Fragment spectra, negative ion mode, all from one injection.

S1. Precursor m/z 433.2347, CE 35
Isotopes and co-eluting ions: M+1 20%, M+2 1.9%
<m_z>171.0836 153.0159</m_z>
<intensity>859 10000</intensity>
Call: Tentative composition C21H38O7P-. This scan alone may not settle the call. Some main peaks are unassigned, so the spectrum may be mixed. Retention 1923 s.

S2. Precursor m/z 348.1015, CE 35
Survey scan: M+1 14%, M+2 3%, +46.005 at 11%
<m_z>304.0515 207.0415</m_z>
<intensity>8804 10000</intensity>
<annotation>"" "C9H7N2O4-"</annotation>
Call: Tentatively Ampicillin, CC1(C)SC2C(NC(=O)C(N)c3ccccc3)C(=O)N2C1C(=O)O or a related isomer (C16H19N3O4S, [M-H]-). This scan alone may not settle the call. Retention 1925 s.
Candidates for C16H19N3O4S [M-H]-, with the chance of each: 0.68 Ampicillin, CC1(C)SC2C(NC(=O)C(N)c3ccccc3)C(=O)N2C1C(=O)O; 0.03 Penicillin T, CC1(C)SC2C(NC(=O)Cc3ccc(N)cc3)C(=O)N2C1C(=O)O; 0.29 none of these

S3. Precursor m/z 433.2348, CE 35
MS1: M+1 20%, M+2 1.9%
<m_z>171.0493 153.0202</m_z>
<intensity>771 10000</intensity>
<annotation>"" "C7H5O4-"</annotation>
Call: Tentatively the lipid LPA 18:2 (C21H39O7P, [M-H]-). This scan alone may not settle the call. Retention 1911 s.

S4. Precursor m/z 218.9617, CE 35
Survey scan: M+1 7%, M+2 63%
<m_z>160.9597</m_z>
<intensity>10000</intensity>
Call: Ion formula C8H5Cl2O3-; adduct and structure open. Some main peaks are unassigned, so the spectrum may be mixed. Retention 1925 s.

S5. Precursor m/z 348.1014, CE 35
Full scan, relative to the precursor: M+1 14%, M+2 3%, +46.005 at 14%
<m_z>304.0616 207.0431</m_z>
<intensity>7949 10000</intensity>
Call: Tentatively Ampicillin, CC1(C)SC2C(NC(=O)C(N)c3ccccc3)C(=O)N2C1C(=O)O or a related isomer (C16H19N3O4S, [M-H]-). This scan alone may not settle the call. Retention 1918 s.
Candidates for C16H19N3O4S [M-H]-, with the chance of each: 0.68 Ampicillin, CC1(C)SC2C(NC(=O)C(N)c3ccccc3)C(=O)N2C1C(=O)O; 0.03 Penicillin T, CC1(C)SC2C(NC(=O)Cc3ccc(N)cc3)C(=O)N2C1C(=O)O; 0.29 none of these

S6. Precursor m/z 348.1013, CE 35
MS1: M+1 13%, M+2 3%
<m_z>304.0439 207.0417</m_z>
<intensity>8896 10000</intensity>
<annotation>"" "C9H7N2O4-"</annotation>
Call: Tentatively Ampicillin, CC1(C)SC2C(NC(=O)C(N)c3ccccc3)C(=O)N2C1C(=O)O or a related isomer (C16H19N3O4S, [M-H]-). This scan alone may not settle the call. Retention 1909 s.
Candidates for C16H19N3O4S [M-H]-, with the chance of each: 0.68 Ampicillin, CC1(C)SC2C(NC(=O)C(N)c3ccccc3)C(=O)N2C1C(=O)O; 0.03 Penicillin T, CC1(C)SC2C(NC(=O)Cc3ccc(N)cc3)C(=O)N2C1C(=O)O; 0.29 none of these

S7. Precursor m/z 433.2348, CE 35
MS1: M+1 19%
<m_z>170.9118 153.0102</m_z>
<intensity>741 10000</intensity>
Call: Tentatively the lipid LPA 18:2 (C21H39O7P, [M-H]-). This scan alone may not settle the call. Retention 1913 s.

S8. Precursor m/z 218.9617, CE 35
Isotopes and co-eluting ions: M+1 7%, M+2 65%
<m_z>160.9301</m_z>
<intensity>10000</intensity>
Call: Tentative composition C8H5Cl2O3-. Some main peaks are unassigned, so the spectrum may be mixed. Retention 1927 s.

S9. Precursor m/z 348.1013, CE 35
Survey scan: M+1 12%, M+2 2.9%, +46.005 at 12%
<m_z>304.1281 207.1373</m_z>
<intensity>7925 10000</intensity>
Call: Tentative composition C16H18N3O4S-. This scan alone may not settle the call. Retention 1927 s.

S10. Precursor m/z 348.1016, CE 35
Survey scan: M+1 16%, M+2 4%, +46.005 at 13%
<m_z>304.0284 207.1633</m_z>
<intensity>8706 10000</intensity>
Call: Tentative composition C16H18N3O4S-. This scan alone may not settle the call. Some main peaks are unassigned, so the spectrum may be mixed. Retention 1913 s.

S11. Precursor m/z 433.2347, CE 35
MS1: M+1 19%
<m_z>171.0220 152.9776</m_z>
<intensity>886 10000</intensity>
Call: Tentative composition C21H38O7P-. This scan alone may not settle the call. Some main peaks are unassigned, so the spectrum may be mixed. Retention 1918 s.

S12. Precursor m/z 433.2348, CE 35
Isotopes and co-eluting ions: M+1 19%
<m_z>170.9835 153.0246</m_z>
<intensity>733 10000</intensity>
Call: Tentative composition C21H38O7P-. This scan alone may not settle the call. Some main peaks are unassigned, so the spectrum may be mixed. Retention 1925 s.

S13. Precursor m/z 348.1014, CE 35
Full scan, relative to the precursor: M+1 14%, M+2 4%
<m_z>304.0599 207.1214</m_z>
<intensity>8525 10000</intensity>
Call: Tentative composition C16H18N3O4S-. This scan alone may not settle the call. Some main peaks are unassigned, so the spectrum may be mixed. Retention 1928 s.

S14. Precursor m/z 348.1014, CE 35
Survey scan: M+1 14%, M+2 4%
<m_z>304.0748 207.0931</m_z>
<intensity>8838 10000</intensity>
<annotation>"C14H14N3O3S-" "C14H11N2-"</annotation>
Call: Tentatively Ampicillin, CC1(C)SC2C(NC(=O)C(N)c3ccccc3)C(=O)N2C1C(=O)O or a related isomer (C16H19N3O4S, [M-H]-). This scan alone may not settle the call. Retention 1916 s.
Candidates for C16H19N3O4S [M-H]-, with the chance of each: 0.68 Ampicillin, CC1(C)SC2C(NC(=O)C(N)c3ccccc3)C(=O)N2C1C(=O)O; 0.03 Penicillin T, CC1(C)SC2C(NC(=O)Cc3ccc(N)cc3)C(=O)N2C1C(=O)O; 0.29 none of these

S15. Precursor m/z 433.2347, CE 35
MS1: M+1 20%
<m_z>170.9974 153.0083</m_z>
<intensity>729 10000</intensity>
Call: Tentative composition C21H38O7P-. This scan alone may not settle the call. Some main peaks are unassigned, so the spectrum may be mixed. Retention 1921 s.

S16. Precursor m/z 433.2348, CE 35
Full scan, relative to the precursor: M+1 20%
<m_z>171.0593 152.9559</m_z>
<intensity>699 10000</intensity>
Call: Tentative composition C21H38O7P-. This scan alone may not settle the call. Some main peaks are unassigned, so the spectrum may be mixed. Retention 1928 s.

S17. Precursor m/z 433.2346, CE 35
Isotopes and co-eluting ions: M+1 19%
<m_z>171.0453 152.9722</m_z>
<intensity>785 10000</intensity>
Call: Tentative composition C21H38O7P-. This scan alone may not settle the call. Some main peaks are unassigned, so the spectrum may be mixed. Retention 1926 s.

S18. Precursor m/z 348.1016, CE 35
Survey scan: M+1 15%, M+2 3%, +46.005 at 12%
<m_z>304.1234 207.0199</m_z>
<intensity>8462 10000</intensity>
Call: Tentative composition C16H18N3O4S-. This scan alone may not settle the call. Some main peaks are unassigned, so the spectrum may be mixed. Retention 1914 s.

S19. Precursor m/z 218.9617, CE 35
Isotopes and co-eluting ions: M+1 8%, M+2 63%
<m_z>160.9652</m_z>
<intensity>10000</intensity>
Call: Tentatively 2,4-Dichlorophenoxyacetic acid, O=C(O)COc1ccc(Cl)cc1Cl (C8H6Cl2O3, [M-H]-). Some main peaks are unassigned, so the spectrum may be mixed. Retention 1917 s.

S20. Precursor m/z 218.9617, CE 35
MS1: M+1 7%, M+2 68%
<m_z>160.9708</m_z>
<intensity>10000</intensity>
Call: Tentative composition C8H5Cl2O3-. Some main peaks are unassigned, so the spectrum may be mixed. Retention 1920 s.

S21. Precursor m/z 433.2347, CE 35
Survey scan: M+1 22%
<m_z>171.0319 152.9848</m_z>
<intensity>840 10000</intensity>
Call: Tentative composition C21H38O7P-. Some main peaks are unassigned, so the spectrum may be mixed. Retention 1919 s.

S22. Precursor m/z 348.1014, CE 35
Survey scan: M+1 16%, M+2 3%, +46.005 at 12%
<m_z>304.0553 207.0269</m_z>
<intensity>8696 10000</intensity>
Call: Tentatively Ampicillin, CC1(C)SC2C(NC(=O)C(N)c3ccccc3)C(=O)N2C1C(=O)O or a related isomer (C16H19N3O4S, [M-H]-). This scan alone may not settle the call. Retention 1923 s.
Candidates for C16H19N3O4S [M-H]-, with the chance of each: 0.68 Ampicillin, CC1(C)SC2C(NC(=O)C(N)c3ccccc3)C(=O)N2C1C(=O)O; 0.03 Penicillin T, CC1(C)SC2C(NC(=O)Cc3ccc(N)cc3)C(=O)N2C1C(=O)O; 0.29 none of these

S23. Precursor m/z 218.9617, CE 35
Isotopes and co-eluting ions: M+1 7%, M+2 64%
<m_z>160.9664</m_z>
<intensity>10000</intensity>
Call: Ion formula C8H5Cl2O3-; adduct and structure open. This scan alone may not settle the call. Some main peaks are unassigned, so the spectrum may be mixed. Retention 1922 s.

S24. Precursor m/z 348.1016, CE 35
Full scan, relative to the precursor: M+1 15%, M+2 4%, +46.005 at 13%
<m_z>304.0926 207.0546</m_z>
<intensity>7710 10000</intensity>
<annotation>"" "C13H7N2O-"</annotation>
Call: Tentatively Ampicillin, CC1(C)SC2C(NC(=O)C(N)c3ccccc3)C(=O)N2C1C(=O)O or a related isomer (C16H19N3O4S, [M-H]-). This scan alone may not settle the call. Retention 1911 s.
Candidates for C16H19N3O4S [M-H]-, with the chance of each: 0.68 Ampicillin, CC1(C)SC2C(NC(=O)C(N)c3ccccc3)C(=O)N2C1C(=O)O; 0.03 Penicillin T, CC1(C)SC2C(NC(=O)Cc3ccc(N)cc3)C(=O)N2C1C(=O)O; 0.29 none of these

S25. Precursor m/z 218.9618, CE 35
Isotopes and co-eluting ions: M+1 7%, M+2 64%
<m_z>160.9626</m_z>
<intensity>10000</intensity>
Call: Ion formula C8H5Cl2O3-; adduct and structure open. Some main peaks are unassigned, so the spectrum may be mixed. Retention 1915 s.

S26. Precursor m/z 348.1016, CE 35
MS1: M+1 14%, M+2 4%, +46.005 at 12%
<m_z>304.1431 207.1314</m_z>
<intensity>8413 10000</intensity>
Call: Tentative composition C16H18N3O4S-. This scan alone may not settle the call. Some main peaks are unassigned, so the spectrum may be mixed. Retention 1920 s.

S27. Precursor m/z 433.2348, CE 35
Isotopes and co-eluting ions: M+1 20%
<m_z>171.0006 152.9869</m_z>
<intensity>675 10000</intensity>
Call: Tentative composition C21H38O7P-. This scan alone may not settle the call. Some main peaks are unassigned, so the spectrum may be mixed. Retention 1914 s.

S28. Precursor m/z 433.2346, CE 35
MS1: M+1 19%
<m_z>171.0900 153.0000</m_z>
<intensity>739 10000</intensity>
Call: Tentative composition C21H38O7P-. This scan alone may not settle the call. Some main peaks are unassigned, so the spectrum may be mixed. Retention 1916 s.

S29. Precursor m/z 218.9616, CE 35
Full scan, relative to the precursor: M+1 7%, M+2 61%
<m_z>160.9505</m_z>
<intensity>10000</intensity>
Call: Ion formula C8H5Cl2O3-; adduct and structure open. This scan alone may not settle the call. Some main peaks are unassigned, so the spectrum may be mixed. Retention 1910 s.

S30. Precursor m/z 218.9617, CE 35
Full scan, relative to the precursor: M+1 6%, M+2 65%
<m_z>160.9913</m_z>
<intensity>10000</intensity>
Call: Tentative composition C8H5Cl2O3-. Some main peaks are unassigned, so the spectrum may be mixed. Retention 1923 s.

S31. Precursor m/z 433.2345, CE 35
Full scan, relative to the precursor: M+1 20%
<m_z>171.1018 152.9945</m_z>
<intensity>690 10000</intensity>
<annotation>"C9H15O3-" "C3H6O5P-"</annotation>
Call: Likely the lipid LPA 18:2 (C21H39O7P, [M-H]-). Retention 1909 s.

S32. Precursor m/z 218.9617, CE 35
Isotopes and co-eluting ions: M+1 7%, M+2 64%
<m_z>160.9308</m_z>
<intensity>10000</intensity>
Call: Ion formula C8H5Cl2O3-; adduct and structure open. This scan alone may not settle the call. Some main peaks are unassigned, so the spectrum may be mixed. Retention 1918 s.

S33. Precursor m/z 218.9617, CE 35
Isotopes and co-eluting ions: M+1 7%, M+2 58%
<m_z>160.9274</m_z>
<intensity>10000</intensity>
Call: Tentative composition C8H5Cl2O3-. Some main peaks are unassigned, so the spectrum may be mixed. Retention 1911 s.

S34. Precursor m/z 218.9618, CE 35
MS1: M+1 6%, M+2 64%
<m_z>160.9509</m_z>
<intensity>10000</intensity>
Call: Tentatively 2,4-Dichlorophenoxyacetic acid, O=C(O)COc1ccc(Cl)cc1Cl (C8H6Cl2O3, [M-H]-). Some main peaks are unassigned, so the spectrum may be mixed. Retention 1913 s.

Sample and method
Listed for the study as a whole: Jatropha curcas, blank sample
Acquired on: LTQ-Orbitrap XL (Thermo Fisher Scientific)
This injection: dev stage: stage 3; isolate: KDRI2022_SE15_JC0003; organism: Jatropha curcas; tissue: fruit
Title: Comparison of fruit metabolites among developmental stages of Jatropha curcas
